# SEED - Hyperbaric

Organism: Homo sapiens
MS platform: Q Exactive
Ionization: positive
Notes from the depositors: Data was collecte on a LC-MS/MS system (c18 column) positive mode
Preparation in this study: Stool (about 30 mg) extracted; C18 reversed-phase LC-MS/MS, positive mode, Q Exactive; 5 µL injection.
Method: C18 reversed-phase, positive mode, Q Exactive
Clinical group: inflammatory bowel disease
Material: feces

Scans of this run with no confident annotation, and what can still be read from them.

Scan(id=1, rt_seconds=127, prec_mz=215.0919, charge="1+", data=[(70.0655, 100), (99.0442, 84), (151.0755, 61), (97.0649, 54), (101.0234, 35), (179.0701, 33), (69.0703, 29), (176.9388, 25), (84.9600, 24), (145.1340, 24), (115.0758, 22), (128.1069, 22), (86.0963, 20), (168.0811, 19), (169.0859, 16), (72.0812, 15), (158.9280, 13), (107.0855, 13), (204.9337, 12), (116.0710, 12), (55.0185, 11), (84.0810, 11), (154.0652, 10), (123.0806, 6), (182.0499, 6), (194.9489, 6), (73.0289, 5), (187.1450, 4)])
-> Losses from the precursor: 2 H2O to 179.0701, CH2O2 to 169.0859, CH2O2 + H2O to 151.0755. Fragments with one fitting formula: 123.0806 C8H11O+, 115.0758 C6H11O2+, 107.0855 C8H11+, 101.0234 C4H5O3+, 99.0442 C5H7O2+, 97.0649 C6H9O+, 84.0810 C5H10N+, 72.0812 C4H10N+, 70.0655 C4H8N+, 69.0703 C5H9+, 55.0185 C3H3O+. Commonly read as 70.0655 (proline immonium), though other structures fit. Formula: undetermined. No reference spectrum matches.

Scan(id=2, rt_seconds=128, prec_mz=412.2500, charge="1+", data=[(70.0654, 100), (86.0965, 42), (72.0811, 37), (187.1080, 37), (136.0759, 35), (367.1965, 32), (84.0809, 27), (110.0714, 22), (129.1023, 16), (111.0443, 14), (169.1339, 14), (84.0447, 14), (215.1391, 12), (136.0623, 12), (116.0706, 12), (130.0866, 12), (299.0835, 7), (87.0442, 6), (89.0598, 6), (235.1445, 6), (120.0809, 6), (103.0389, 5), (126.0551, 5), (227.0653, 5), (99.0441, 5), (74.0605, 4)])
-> Fragments with one fitting formula: 169.1339 C9H17N2O+, 136.0759 C8H10NO+, 130.0866 C6H12NO2+, 129.1023 C6H13N2O+, 126.0551 C6H8NO2+, 120.0809 C8H10N+, 116.0706 C5H10NO2+, 111.0443 C6H7O2+, 110.0714 C5H8N3+, 103.0389 C4H7O3+, 89.0598 C4H9O2+, 87.0442 C4H7O2+, 86.0965 C5H12N+, 84.0809 C5H10N+, 84.0447 C4H6NO+, 72.0811 C4H10N+, 70.0654 C4H8N+. Commonly read as 136.0759 (tyrosine immonium), 110.0714 (histidine immonium), 86.0965 (leucine or isoleucine immonium), though other structures fit. Formula: undetermined. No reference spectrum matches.

Scan(id=3, rt_seconds=129, prec_mz=425.1919, charge="1+", data=[(86.0965, 100, "C5H12N+"), (70.0655, 64, "C4H8N+"), (341.1508, 57, "C19H21N2O4+"), (389.1722, 55, "C20H25N2O6+"), (72.0810, 39, "C4H10N+"), (84.0809, 39, "C5H10N+"), (116.0707, 32, "C5H10NO2+"), (215.1395, 31, "C10H19N2O3+"), (136.0759, 31, "C8H10NO+"), (120.0809, 30, "C8H10N+"), (182.0811, 22, "C9H12NO3+"), (213.1236, 20, "C10H17N2O3+"), (84.0445, 19, "C4H6NO+"), (264.1227, 19, "C14H18NO4+"), (129.1021, 19, "C6H13N2O+"), (110.0713, 17), (263.1387, 16, "C14H19N2O3+"), (243.1345, 15, "C11H19N2O4+"), (197.1288, 14, "C10H17N2O2+"), (156.0768, 14), (198.0911, 13, "C13H12NO+"), (102.0549, 13, "C4H8NO2+"), (407.1839, 12), (326.1698, 12), (425.1879, 9, "C20H29N2O8+ (precursor)"), (165.0545, 6, "C9H9O3+"), (87.0997, 5), (130.0865, 5, "C6H12NO2+")])
-> Ion C20H29N2O8+, likely [M+H]+ of C20H28N2O8; structure open. Class: Carboxylic acids and derivatives.
Chance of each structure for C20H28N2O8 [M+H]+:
O=C(CNC(Cc1ccccc1)C(=O)N1CCCC1C(=O)O)C(O)C(O)C(O)CO (in silico) 0.12
O=C(O)C1CCCN1C(=O)C(Cc1ccccc1)NCC1(O)OC(CO)C(O)C1O (in silico) 0.04
not listed 0.84

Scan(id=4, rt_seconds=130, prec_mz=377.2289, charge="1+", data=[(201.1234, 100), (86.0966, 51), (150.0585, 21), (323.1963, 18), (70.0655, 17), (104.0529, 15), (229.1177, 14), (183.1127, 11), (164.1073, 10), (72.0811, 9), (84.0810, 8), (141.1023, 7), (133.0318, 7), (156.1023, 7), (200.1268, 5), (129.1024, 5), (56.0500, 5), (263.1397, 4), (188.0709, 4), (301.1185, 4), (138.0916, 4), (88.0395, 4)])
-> Losses from the precursor: 3 H2O to 323.1963. Fragments with one fitting formula: 164.1073 C10H14NO+, 156.1023 C8H14NO2+, 141.1023 C7H13N2O+, 86.0966 C5H12N+, 84.0810 C5H10N+, 72.0811 C4H10N+, 70.0655 C4H8N+. Commonly read as 86.0966 (leucine or isoleucine immonium), 70.0655 (proline immonium), though other structures fit. Formula: undetermined. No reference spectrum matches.

Scan(id=5, rt_seconds=130, prec_mz=482.3091, charge="1+", data=[(482.3107, 100, "C22H40N7O5+ (precursor)"), (72.0811, 48, "C4H10N+"), (239.1506, 44, "C11H19N4O2+"), (70.0655, 29, "C4H8N+"), (116.0707, 28, "C5H10NO2+"), (86.0967, 27, "C5H12N+"), (268.1765, 23, "C12H22N5O2+"), (251.1505, 20, "C12H19N4O2+"), (129.1024, 14, "C6H13N2O+"), (84.0809, 13, "C5H10N+"), (136.0763, 12, "C8H10NO+"), (127.0868, 10, "C6H11N2O+"), (110.0716, 9, "C5H8N3+"), (113.0713, 8, "C5H9N2O+"), (385.2573, 7), (215.1406, 7), (157.1337, 6, "C8H17N2O+"), (322.2251, 6), (120.0811, 6, "C8H10N+"), (84.0449, 5, "C4H6NO+"), (197.1295, 3, "C10H17N2O2+"), (201.1244, 3, "C9H17N2O3+"), (223.1561, 3, "C11H19N4O+"), (350.2216, 3), (112.0870, 3, "C5H10N3+"), (367.2443, 2, "C17H31N6O3+"), (226.1559, 2, "C11H20N3O2+"), (138.0666, 2, "C6H8N3O+")])
-> Best ion formula, uncertain: C22H40N7O5+.

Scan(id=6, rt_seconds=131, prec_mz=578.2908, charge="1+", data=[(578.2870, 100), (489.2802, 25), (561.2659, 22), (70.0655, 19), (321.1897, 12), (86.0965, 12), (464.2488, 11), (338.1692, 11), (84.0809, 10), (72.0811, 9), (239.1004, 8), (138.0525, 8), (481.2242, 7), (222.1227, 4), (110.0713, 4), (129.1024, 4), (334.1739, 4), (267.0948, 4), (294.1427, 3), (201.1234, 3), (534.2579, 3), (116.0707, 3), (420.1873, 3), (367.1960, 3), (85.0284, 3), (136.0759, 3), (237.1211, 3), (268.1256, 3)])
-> Losses from the precursor: NH3 to 561.2659. Tentative formulas, best first: C25H44N3O12+, score 0.62; C29H44N3O7S+, score 0.12. Assuming C25H44N3O12+: assigned ions: 561.2659 C25H41N2O12+, 489.2802 C23H41N2O9+, 464.2488 C21H38NO10+, 420.1873 C18H30NO10+, 367.1960 C16H31O9+, 222.1227 C11H16N3O2+, 201.1234 C9H17N2O3+, 136.0759 C8H10NO+, 129.1024 C6H13N2O+, 116.0707 C5H10NO2+, 110.0713 C5H8N3+, 86.0965 C5H12N+, 85.0284 C4H5O2+, 84.0809 C5H10N+, 72.0811 C4H10N+, 70.0655 C4H8N+. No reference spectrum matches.

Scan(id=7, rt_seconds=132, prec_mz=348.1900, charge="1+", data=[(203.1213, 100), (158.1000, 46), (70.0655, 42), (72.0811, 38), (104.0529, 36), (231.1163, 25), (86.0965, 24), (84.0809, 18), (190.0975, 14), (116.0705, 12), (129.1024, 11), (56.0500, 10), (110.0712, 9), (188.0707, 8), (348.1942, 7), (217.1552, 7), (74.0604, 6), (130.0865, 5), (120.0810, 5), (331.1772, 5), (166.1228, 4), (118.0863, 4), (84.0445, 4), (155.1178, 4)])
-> Fragments with one fitting formula: 130.0865 C6H12NO2+, 129.1024 C6H13N2O+, 120.0810 C8H10N+, 116.0705 C5H10NO2+, 110.0712 C5H8N3+, 86.0965 C5H12N+, 84.0809 C5H10N+, 74.0604 C3H8NO+, 72.0811 C4H10N+, 70.0655 C4H8N+, 56.0500 C3H6N+. Commonly read as 86.0965 (leucine or isoleucine immonium), 84.0809 (lysine or pipecolate immonium), 70.0655 (proline immonium), though other structures fit. Formula: undetermined. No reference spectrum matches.

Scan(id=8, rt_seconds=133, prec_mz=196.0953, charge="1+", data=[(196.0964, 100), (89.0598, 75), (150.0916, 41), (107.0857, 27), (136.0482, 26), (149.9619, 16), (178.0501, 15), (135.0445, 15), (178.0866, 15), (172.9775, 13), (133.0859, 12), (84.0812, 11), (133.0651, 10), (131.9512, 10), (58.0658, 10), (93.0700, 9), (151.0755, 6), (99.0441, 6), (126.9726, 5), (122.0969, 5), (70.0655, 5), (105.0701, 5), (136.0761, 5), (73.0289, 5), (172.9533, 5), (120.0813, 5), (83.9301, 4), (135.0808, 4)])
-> Fragments with one fitting formula: 150.0916 C9H12NO+, 136.0761 C8H10NO+, 135.0808 C9H11O+, 107.0857 C8H11+, 105.0701 C8H9+, 99.0441 C5H7O2+, 93.0700 C7H9+, 89.0598 C4H9O2+, 84.0812 C5H10N+, 73.0289 C3H5O2+, 70.0655 C4H8N+, 58.0658 C3H8N+. Commonly read as 89.0598 (polyethylene glycol unit), though other structures fit. Formula: undetermined. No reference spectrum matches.

Scan(id=9, rt_seconds=134, prec_mz=392.2183, charge="1+", data=[(70.0655, 100, "C4H8N+"), (183.1494, 76, "C10H19N2O+"), (86.0965, 37, "C5H12N+"), (211.1442, 23, "C11H19N2O2+"), (149.0235, 18, "C8H5O3+"), (120.0808, 7, "C8H10N+"), (84.0809, 7, "C5H10N+"), (129.1022, 7, "C6H13N2O+"), (392.2214, 5, "C20H30N3O5+ (precursor)"), (249.1346, 5), (72.0811, 5, "C4H10N+"), (295.1649, 5, "C15H23N2O4+"), (166.0863, 4, "C9H12NO2+")])
-> [M+H]+ of C20H29N3O5; a weak lead is Pro-Leu-Tyr, CC(C)CC(NC(=O)C1CCCN1)C(=O)NC(Cc1ccc(O)cc1)C(=O)O or something close to it.
Chance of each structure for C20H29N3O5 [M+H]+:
Pro-Ile-Tyr, CCC(C)C(NC(=O)C1CCCN1)C(=O)NC(Cc1ccc(O)cc1)C(=O)O 0.25
Pro-Leu-Tyr, CC(C)CC(NC(=O)C1CCCN1)C(=O)NC(Cc1ccc(O)cc1)C(=O)O 0.06
not listed 0.69

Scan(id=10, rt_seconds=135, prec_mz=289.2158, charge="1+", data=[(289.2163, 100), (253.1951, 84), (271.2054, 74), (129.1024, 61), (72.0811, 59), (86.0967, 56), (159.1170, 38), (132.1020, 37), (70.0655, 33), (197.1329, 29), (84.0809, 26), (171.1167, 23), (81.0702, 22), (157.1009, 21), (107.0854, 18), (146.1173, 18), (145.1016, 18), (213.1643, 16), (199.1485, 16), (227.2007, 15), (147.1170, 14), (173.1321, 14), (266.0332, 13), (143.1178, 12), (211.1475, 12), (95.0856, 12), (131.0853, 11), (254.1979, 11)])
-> Losses from the precursor: H2O to 271.2054, 2 H2O to 253.1951. Fragments with one fitting formula: 173.1321 C13H17+, 171.1167 C13H15+, 159.1170 C12H15+, 157.1009 C12H13+, 147.1170 C11H15+, 145.1016 C11H13+, 131.0853 C10H11+, 107.0854 C8H11+, 95.0856 C7H11+, 86.0967 C5H12N+, 84.0809 C5H10N+, 81.0702 C6H9+, 72.0811 C4H10N+, 70.0655 C4H8N+. Commonly read as 86.0967 (leucine or isoleucine immonium), 84.0809 (lysine or pipecolate immonium), 70.0655 (proline immonium), though other structures fit. Formula: undetermined. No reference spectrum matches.

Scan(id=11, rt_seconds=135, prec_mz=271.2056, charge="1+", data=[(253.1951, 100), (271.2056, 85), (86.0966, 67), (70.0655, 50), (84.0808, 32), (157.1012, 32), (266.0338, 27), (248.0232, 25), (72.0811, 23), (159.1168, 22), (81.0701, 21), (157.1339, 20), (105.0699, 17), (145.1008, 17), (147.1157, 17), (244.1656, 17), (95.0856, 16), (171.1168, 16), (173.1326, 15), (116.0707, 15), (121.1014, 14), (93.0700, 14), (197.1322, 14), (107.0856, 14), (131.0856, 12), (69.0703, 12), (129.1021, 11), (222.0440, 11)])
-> Losses from the precursor: H2O to 253.1951. Fragments with one fitting formula: 173.1326 C13H17+, 171.1168 C13H15+, 159.1168 C12H15+, 157.1012 C12H13+, 145.1008 C11H13+, 131.0856 C10H11+, 121.1014 C9H13+, 107.0856 C8H11+, 105.0699 C8H9+, 95.0856 C7H11+, 93.0700 C7H9+, 81.0701 C6H9+, 70.0655 C4H8N+, 69.0703 C5H9+. Commonly read as 70.0655 (proline immonium), though other structures fit. Formula: undetermined. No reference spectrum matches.

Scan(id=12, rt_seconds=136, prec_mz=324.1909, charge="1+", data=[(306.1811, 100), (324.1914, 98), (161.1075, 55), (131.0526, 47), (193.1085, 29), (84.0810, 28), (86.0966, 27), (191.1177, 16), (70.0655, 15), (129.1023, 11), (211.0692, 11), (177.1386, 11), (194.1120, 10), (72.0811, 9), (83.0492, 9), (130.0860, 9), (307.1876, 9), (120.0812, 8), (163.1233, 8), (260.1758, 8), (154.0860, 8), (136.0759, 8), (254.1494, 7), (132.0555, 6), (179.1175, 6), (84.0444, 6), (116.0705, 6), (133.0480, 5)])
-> Losses from the precursor: H2O to 306.1811. Fragments with one fitting formula: 163.1233 C10H15N2+, 161.1075 C10H13N2+, 136.0759 C8H10NO+, 129.1023 C6H13N2O+, 120.0812 C8H10N+, 116.0705 C5H10NO2+, 86.0966 C5H12N+, 84.0810 C5H10N+, 84.0444 C4H6NO+, 83.0492 C5H7O+, 72.0811 C4H10N+, 70.0655 C4H8N+. Commonly read as 86.0966 (leucine or isoleucine immonium), 84.0810 (lysine or pipecolate immonium), 70.0655 (proline immonium), though other structures fit. Formula: undetermined. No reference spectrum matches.

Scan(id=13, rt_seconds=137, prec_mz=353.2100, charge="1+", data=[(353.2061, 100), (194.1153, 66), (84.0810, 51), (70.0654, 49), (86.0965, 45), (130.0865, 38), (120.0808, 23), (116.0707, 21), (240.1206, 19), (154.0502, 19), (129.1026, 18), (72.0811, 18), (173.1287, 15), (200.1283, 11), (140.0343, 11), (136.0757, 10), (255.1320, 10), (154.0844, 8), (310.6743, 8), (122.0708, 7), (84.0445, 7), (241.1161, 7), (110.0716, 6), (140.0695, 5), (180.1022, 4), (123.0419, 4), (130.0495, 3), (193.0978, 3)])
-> Fragments with one fitting formula: 173.1287 C8H17N2O2+, 140.0343 C6H6NO3+, 136.0757 C8H10NO+, 130.0865 C6H12NO2+, 129.1026 C6H13N2O+, 122.0708 C6H8N3+, 120.0808 C8H10N+, 116.0707 C5H10NO2+, 86.0965 C5H12N+, 84.0810 C5H10N+, 84.0445 C4H6NO+, 72.0811 C4H10N+, 70.0654 C4H8N+. Commonly read as 136.0757 (tyrosine immonium), 120.0808 (phenylalanine immonium), 86.0965 (leucine or isoleucine immonium), though other structures fit. Formula: undetermined. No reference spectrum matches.

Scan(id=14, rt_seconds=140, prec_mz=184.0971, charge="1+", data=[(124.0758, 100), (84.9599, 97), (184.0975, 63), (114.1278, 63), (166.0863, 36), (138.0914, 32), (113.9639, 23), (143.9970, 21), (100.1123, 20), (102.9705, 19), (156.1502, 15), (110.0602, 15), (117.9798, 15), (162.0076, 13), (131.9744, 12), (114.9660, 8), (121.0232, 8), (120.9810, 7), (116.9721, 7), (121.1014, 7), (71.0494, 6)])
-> Composition C9H14NO3+; not identified further. A better scan would help confirm this.

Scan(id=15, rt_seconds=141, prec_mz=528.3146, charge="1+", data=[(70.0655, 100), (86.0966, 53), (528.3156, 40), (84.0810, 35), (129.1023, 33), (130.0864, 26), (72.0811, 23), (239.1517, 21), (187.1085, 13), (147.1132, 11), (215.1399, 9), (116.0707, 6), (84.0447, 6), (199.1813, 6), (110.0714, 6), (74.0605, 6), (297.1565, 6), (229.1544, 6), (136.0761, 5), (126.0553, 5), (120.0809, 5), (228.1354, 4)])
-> Fragments with one fitting formula: 147.1132 C6H15N2O2+, 136.0761 C8H10NO+, 130.0864 C6H12NO2+, 129.1023 C6H13N2O+, 116.0707 C5H10NO2+, 110.0714 C5H8N3+, 86.0966 C5H12N+, 84.0810 C5H10N+, 84.0447 C4H6NO+, 74.0605 C3H8NO+, 72.0811 C4H10N+, 70.0655 C4H8N+. Commonly read as 86.0966 (leucine or isoleucine immonium), 84.0810 (lysine or pipecolate immonium), 70.0655 (proline immonium), though other structures fit. Formula: undetermined. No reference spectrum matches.

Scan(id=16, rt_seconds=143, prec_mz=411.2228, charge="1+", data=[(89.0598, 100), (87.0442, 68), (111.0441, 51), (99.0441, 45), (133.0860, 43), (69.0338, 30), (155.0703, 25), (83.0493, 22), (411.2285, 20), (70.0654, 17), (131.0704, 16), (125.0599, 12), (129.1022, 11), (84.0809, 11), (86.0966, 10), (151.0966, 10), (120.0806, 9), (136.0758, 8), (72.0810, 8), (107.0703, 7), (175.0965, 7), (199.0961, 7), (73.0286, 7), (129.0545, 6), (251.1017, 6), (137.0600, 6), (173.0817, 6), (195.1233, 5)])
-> Fragments with one fitting formula: 155.0703 C8H11O3+, 136.0758 C8H10NO+, 133.0860 C6H13O3+, 131.0704 C6H11O3+, 125.0599 C7H9O2+, 120.0806 C8H10N+, 111.0441 C6H7O2+, 107.0703 C4H11O3+, 99.0441 C5H7O2+, 89.0598 C4H9O2+, 87.0442 C4H7O2+, 86.0966 C5H12N+, 84.0809 C5H10N+, 83.0493 C5H7O+, 73.0286 C3H5O2+, 72.0810 C4H10N+, 70.0654 C4H8N+, 69.0338 C4H5O+. Commonly read as 133.0860 (polyethylene glycol unit), 89.0598 (polyethylene glycol unit), 70.0654 (proline immonium), though other structures fit. Formula: undetermined. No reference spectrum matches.

Scan(id=17, rt_seconds=143, prec_mz=456.2809, charge="1+", data=[(411.2229, 100, "C19H31N4O6+"), (70.0655, 65, "C4H8N+"), (89.0598, 62), (133.0860, 41), (87.0442, 39, "C4H7O2+"), (111.0441, 35, "C6H7O2+"), (99.0442, 31, "C5H7O2+"), (229.1550, 31, "C11H21N2O3+"), (86.0966, 28, "C5H12N+"), (155.0704, 22, "C8H11O3+"), (173.0926, 16, "C7H13N2O3+"), (72.0811, 16, "C4H10N+"), (84.0809, 16, "C5H10N+"), (456.2841, 14, "C21H38N5O6+ (precursor)"), (131.0704, 13, "C6H11O3+"), (69.0339, 13, "C4H5O+"), (261.1325, 12, "C12H21O6+"), (83.0493, 11, "C5H7O+"), (412.2245, 11), (129.1025, 10, "C6H13N2O+"), (151.0969, 9, "C6H15O4+"), (125.0598, 8, "C7H9O2+"), (84.0445, 8, "C4H6NO+"), (177.1122, 7), (305.1588, 7), (110.0714, 7, "C5H8N3+"), (199.0967, 7, "C10H15O4+"), (243.1227, 6, "C12H19O5+")])
-> Best ion formula, uncertain: C21H38N5O6+. This spectrum alone may not be enough to confirm it.

Scan(id=18, rt_seconds=144, prec_mz=380.2200, charge="1+", data=[(120.0809, 100, "C8H10N+"), (235.1079, 66, "C12H15N2O3+"), (86.0966, 48, "C5H12N+"), (233.1657, 29, "C14H21N2O+"), (70.0655, 18, "C4H8N+"), (72.0811, 18, "C4H10N+"), (175.0869, 13, "C10H11N2O+"), (84.0809, 9, "C5H10N+"), (263.1026, 8, "C13H15N2O4+"), (261.1601, 8, "C15H21N2O2+"), (217.0972, 7, "C12H13N2O2+"), (236.1114, 6), (121.0843, 6), (215.1396, 5, "C10H19N2O3+"), (118.0863, 5, "C5H12NO2+"), (130.0652, 5, "C9H8N+"), (190.0865, 5, "C11H12NO2+"), (172.0754, 5, "C11H10NO+"), (129.1023, 4, "C6H13N2O+"), (143.1183, 4, "C7H15N2O+")])
-> [M+H]+ of C19H29N3O5; a weak lead is Leu-Thr-Phe, CC(C)CC(N)C(=O)NC(C(=O)NC(Cc1ccccc1)C(=O)O)C(C)O or something close to it.

Scan(id=19, rt_seconds=145, prec_mz=488.2700, charge="1+", data=[(129.1024, 100, "C6H13N2O+"), (72.0811, 91, "C4H10N+"), (272.1241, 82, "C11H18N3O5+"), (86.0966, 80, "C5H12N+"), (187.1079, 76, "C8H15N2O3+"), (157.0974, 69, "C7H13N2O2+"), (70.0655, 40, "C4H8N+"), (215.1030, 28, "C9H15N2O4+"), (84.0809, 25, "C5H10N+"), (101.0710, 21, "C4H9N2O+"), (343.1988, 20, "C15H27N4O5+"), (84.0446, 16, "C4H6NO+"), (129.0657, 15, "C5H9N2O2+"), (258.1087, 14, "C10H16N3O5+"), (197.1292, 14, "C10H17N2O2+"), (201.1241, 14, "C9H17N2O3+"), (371.1933, 13, "C16H27N4O6+"), (102.0550, 13, "C4H8NO2+"), (217.1555, 11, "C10H21N2O3+"), (243.1344, 11, "C11H19N2O4+"), (136.0762, 11, "C8H10NO+"), (242.1494, 11, "C11H20N3O3+"), (215.1375, 10), (183.1134, 10, "C9H15N2O2+"), (229.1194, 9, "C10H17N2O4+"), (130.0503, 8, "C5H8NO3+"), (143.1181, 8, "C7H15N2O+"), (228.1348, 8, "C10H18N3O3+")])
-> Best ion formula, uncertain: C21H38N5O8+.
